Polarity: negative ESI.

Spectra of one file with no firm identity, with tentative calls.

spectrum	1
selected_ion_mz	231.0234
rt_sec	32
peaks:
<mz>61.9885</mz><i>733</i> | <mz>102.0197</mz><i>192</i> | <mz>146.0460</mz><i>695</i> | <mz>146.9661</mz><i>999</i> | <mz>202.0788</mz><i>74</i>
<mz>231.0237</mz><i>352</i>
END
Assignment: Fragments with one fitting formula: 102.0197 C3H4NO3-. Formula: undetermined. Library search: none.

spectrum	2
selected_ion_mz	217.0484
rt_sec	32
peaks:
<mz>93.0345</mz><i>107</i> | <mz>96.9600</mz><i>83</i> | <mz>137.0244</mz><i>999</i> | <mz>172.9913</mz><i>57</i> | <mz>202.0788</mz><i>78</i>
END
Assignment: Tentative composition C6H14ClO6-. Much of the strong signal is not assigned to this ion.

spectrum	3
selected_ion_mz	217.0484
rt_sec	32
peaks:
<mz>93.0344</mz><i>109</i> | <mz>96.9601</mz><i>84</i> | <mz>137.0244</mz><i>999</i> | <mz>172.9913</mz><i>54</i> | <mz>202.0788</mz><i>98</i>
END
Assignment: Tentative composition C6H14ClO6-. Much of the strong signal is not assigned to this ion.

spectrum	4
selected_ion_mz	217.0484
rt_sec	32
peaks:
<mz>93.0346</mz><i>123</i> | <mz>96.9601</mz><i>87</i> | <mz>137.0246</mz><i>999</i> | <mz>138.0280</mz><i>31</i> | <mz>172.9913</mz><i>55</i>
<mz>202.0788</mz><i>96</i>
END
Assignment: Tentative composition C6H14ClO6-.

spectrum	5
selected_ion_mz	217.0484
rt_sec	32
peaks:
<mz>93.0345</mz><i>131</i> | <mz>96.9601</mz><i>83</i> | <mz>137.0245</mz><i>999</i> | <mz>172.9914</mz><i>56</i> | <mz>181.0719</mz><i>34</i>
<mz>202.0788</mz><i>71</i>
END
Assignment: Tentative composition C6H14ClO6-.

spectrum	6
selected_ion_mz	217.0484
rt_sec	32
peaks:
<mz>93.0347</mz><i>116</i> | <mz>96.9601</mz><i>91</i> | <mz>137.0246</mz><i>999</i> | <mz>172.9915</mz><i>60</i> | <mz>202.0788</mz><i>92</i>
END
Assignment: Tentative composition C6H14ClO6-.

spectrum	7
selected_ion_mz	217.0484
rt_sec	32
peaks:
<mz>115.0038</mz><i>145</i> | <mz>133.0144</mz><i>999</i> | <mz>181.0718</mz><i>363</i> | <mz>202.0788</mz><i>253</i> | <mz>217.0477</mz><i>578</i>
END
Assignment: Neutral losses: HCl to 181.0718. The ion is C6H14ClO6-. This scan alone may not settle the call.

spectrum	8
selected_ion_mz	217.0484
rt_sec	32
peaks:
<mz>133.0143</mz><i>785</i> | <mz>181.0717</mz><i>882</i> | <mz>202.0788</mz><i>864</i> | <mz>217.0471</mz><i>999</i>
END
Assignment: Neutral losses: HCl to 181.0717. [M+Cl]- of C6H14O6; probably Mannitol, OCC(O)C(O)C(O)C(O)CO or a near isomer.
